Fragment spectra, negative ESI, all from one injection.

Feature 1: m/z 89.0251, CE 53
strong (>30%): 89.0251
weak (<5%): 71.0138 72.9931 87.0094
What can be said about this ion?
Ion C3H5O3-, likely [M-H]- of C3H6O3; structure open. RT = 148 s.
Annotated peaks: 71.0138 C3H3O2- loss of H2O; 72.9931 C2HO3- loss of CH4; 89.0251 C3H5O3- precursor
Ranked candidates for C3H6O3 [M-H]-: Lactic acid, CC(O)C(=O)O: 12%; 1,1-dihydroxypropan-2-one, CC(=O)C(O)O: 8%; Dihydroxyacetone, O=C(CO)CO: 6%; prop-2-ene-1,1,2-triol, C=C(O)C(O)O: 5%; 3,3-dihydroxypropanal, O=CCC(O)O: 4%; none of these: 65%

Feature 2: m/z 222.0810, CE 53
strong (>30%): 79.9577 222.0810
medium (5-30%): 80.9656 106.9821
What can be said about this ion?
Likely inorganic or metal-containing ion. RT = 142 s

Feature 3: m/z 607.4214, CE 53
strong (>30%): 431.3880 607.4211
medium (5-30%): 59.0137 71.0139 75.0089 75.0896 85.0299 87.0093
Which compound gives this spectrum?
Ion C35H59O8-, likely [M-H]- of C35H60O8; structure open. RT = 152 s.
Annotated peaks: 59.0137 C2H3O2-; 71.0139 C3H3O2-; 75.0089 C2H3O3-; 85.0299 C4H5O2-; 87.0093 C3H3O3-; 607.4211 C35H59O8- precursor
Ranked candidates for C35H60O8 [M-H]-: CCCCCCCCCCCCCCCCCCCCCCCc1cc(O)cc(OC2OC(C(=O)O)C(O)C(O)C2O)c1 (in silico): 19%; CCCCCCCCCCCCCCCCCCCCCCCc1cc(O)cc(OC(=O)C2OC(O)C(O)C(O)C2O)c1 (in silico): 3%; none of these: 78%

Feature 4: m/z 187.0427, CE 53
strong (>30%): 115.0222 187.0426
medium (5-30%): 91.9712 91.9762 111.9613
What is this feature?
Ion C8H11O3S-, likely [M-H]- of C8H12O3S; structure open. A better scan would help confirm this. RT = 133 s.
Annotated peaks: 115.0222 C5H7OS- loss of C3H4O2; 187.0426 C8H11O3S- precursor

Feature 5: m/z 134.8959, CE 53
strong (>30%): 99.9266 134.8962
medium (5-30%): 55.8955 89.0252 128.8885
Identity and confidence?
Likely inorganic or metal-containing ion. RT = 142 s

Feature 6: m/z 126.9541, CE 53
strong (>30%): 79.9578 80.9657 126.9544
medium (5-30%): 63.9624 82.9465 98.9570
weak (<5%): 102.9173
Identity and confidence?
Likely inorganic or metal-containing ion. RT = 142 s

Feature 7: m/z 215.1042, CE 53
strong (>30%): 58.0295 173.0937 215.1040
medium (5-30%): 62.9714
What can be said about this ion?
Ion C9H15N2O4-, likely [M-H]- of C9H16N2O4; structure open. RT = 146 s.
Annotated peaks: 58.0295 C2H4NO-; 173.0937 C7H13N2O3- loss of C2H2O; 215.1040 C9H15N2O4- precursor
Ranked candidates for C9H16N2O4 [M-H]-: 2,5-Bis(acetylamino)pentanoic acid, CC(=O)NCCCC(NC(C)=O)C(=O)O: 14%; none of these: 86%

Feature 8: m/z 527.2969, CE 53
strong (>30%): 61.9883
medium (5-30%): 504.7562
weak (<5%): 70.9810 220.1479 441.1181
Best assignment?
Ranked ion formulas (unconfirmed): C26H43N2O9- (score 0.24, explains 59%). RT = 135 s

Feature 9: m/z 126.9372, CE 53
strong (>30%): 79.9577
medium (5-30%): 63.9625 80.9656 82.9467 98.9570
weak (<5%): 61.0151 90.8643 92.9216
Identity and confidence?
Likely inorganic or metal-containing ion. RT = 138 s

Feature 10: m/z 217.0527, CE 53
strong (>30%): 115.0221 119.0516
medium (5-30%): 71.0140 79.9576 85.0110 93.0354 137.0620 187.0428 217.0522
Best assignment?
Losses from the precursor: CH2O to 187.0428. RT = 145 s

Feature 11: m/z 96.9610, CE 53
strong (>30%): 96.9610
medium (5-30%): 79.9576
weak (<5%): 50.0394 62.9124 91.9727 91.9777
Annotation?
Likely inorganic or metal-containing ion. RT = 139 s

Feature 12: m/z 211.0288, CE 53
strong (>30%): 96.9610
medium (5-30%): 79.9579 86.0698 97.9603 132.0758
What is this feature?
Likely inorganic or metal-containing ion. RT = 135 s

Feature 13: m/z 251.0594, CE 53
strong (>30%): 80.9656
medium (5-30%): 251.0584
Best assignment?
Ion formula probably C9H15O6S-. RT = 146 s.
Annotated peaks: 80.9656 HO3S-; 251.0584 C9H15O6S- precursor
Ranked candidates for C9H16O6S [M-H]-: hydroxy-(4-methoxycarbonylcyclohexyl)methanesulfonic acid, COC(=O)C1CCC(C(O)S(=O)(=O)O)CC1: 12%; none of these: 88%

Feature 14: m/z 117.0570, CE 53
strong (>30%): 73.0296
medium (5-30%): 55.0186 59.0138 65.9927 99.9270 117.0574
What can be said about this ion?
No annotation. The spectrum may be mixed. RT = 139 s

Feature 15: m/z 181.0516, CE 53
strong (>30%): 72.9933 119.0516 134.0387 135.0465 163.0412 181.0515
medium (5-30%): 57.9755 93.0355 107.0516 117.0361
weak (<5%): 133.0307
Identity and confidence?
Losses from the precursor: H2O to 163.0412, CH2O2 to 135.0465. RT = 142 s

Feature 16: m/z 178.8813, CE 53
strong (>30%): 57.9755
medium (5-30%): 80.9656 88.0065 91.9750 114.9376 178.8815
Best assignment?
Likely inorganic or metal-containing ion. RT = 145 s

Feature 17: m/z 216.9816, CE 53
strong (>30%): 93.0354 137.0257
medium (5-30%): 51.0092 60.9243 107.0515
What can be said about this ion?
Ion formula probably C7H5O6S-. RT = 136 s.
Annotated peaks: 93.0354 C6H5O-; 137.0257 C7H5O3- loss of SO3

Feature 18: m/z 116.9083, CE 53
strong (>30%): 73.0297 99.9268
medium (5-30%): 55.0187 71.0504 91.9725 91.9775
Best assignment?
No annotation. The spectrum may be mixed. RT = 152 s

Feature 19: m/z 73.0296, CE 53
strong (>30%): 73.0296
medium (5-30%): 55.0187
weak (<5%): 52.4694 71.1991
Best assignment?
Ion formula probably C3H5O2-. A better scan would help confirm this. RT = 142 s.
Annotated peaks: 55.0187 C3H3O- loss of H2O; 73.0296 C3H5O2- precursor
Ranked candidates for C3H6O2 [M-H]-: propionate, CCC(=O)O: 30%; Hydroxyacetone, CC(=O)CO: 6%; Lactaldehyde, CC(O)C=O: 3%; none of these: 61%

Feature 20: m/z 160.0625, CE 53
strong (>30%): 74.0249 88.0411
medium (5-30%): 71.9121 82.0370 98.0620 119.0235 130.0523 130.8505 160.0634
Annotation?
Ion C6H10NO4-, likely [M-H]- of C6H11NO4; structure open. RT = 146 s.
Annotated peaks: 74.0249 C2H4NO2- loss of C4H6O2; 88.0411 C3H6NO2- loss of C3H4O2; 98.0620 C5H8NO- loss of CH2O3; 130.0523 C5H8NO3- loss of CH2O; 160.0634 C6H10NO4- precursor

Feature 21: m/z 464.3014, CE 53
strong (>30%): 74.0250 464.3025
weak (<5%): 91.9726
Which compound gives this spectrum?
Ion C26H42NO6-, likely [M-H]- of C26H43NO6; structure open. Likely class: Steroids and steroid derivatives. RT = 132 s.
Annotated peaks: 74.0250 C2H4NO2-; 464.3025 C26H42NO6- precursor

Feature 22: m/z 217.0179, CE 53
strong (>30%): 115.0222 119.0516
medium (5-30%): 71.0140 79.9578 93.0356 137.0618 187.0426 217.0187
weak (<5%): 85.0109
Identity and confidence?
Ion C8H9O5S-, likely [M-H]- of C8H10O5S; structure open. Likely class: Organic sulfuric acids and derivatives. The spectrum may be mixed. RT = 146 s.
Annotated peaks: 71.0140 C3H3O2-; 93.0356 C6H5O-; 115.0222 C5H7OS-; 119.0516 C8H7O- loss of H2O4S; 137.0618 C8H9O2- loss of SO3; 217.0187 C8H9O5S- precursor
Ranked candidates for C8H10O5S [M-H]-: [4-(1-hydroxyethyl)phenyl] hydrogen sulfate, CC(O)c1ccc(OS(=O)(=O)O)cc1 (in silico): 9%; Tyrosol 4-sulfate, O=S(=O)(O)Oc1ccc(CCO)cc1: 7%; none of these: 84%

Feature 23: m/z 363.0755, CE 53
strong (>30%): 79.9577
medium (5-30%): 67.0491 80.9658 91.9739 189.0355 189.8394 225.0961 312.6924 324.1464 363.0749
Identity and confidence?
Likely inorganic or metal-containing ion. RT = 153 s

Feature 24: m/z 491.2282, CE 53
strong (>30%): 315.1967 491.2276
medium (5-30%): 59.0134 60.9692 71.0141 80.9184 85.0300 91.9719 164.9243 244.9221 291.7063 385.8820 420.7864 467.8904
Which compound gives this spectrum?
Ion formula probably C26H35O9-. A better scan would help confirm this. RT = 149 s

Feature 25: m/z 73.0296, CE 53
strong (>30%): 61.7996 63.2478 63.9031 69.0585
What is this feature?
Ion formula probably C3H5O2-. A better scan would help confirm this. Some main peaks are unassigned, so the spectrum may be mixed. RT = 132 s

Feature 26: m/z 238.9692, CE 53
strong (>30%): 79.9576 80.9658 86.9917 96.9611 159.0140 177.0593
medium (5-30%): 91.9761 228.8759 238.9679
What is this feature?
Ion C6H7O6S2-, likely [M-H]- of C6H8O6S2; structure open. A better scan would help confirm this. RT = 149 s.
Annotated peaks: 80.9658 HO3S-; 86.9917 C3H3OS-; 96.9611 HO4S-; 238.9679 C6H7O6S2- precursor

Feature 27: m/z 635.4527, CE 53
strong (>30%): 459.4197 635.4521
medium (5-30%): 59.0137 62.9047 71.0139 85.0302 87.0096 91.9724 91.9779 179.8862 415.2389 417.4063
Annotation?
Ion formula probably C37H63O8-. RT = 152 s

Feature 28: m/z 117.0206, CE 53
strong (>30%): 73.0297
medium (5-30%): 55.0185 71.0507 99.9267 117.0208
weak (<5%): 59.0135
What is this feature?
Not annotated. RT = 142 s

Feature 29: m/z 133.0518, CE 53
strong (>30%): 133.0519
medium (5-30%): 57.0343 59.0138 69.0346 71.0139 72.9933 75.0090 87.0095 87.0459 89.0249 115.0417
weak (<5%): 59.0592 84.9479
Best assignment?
Losses from the precursor: H2O to 115.0417, CH2O2 to 87.0459, C2H6O to 87.0095. RT = 149 s

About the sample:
Organism or sample type: Rattus norvegicus
MS platform: Thermo Q Exactive Orbitrap
Treatment: fluoxetine
Health: control (group housed)
Material: serum
Dose: 15 mg/kg/day
Time: 3 weeks treatment
Sample: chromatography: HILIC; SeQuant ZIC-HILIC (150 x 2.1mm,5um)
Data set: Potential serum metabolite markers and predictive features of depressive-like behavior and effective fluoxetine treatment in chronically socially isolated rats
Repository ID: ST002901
